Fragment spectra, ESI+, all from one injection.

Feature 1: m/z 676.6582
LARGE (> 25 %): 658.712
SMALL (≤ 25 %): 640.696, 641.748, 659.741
The ion is C44H86NO3+. This scan alone may not settle the call. Retention 3931 s.

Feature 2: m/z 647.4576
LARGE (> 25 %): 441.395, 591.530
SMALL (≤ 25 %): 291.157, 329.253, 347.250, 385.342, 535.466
The ion is C42H64O3P+. This scan alone may not settle the call. Much of the strong signal is not assigned to this ion. Retention 3932 s.

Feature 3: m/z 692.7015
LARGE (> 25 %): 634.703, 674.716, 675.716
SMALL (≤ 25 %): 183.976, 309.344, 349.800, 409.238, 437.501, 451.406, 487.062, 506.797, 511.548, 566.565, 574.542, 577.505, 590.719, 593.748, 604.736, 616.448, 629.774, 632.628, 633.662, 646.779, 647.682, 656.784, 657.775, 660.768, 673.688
Reads as inorganic or metal-containing ion. Retention 3933 s.

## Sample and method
Organism or sample type: Homo sapiens
MS platform: LTQ Orbitrap Velos
Study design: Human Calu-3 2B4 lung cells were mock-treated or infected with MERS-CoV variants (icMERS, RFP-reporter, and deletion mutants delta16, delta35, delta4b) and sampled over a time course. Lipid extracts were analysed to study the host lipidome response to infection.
Material: Calu-3 2B4 cells
Time: 24 hours
Method: lipidomics, positive mode
Treatment: MERS-CoV delta35 mutant infection
Title: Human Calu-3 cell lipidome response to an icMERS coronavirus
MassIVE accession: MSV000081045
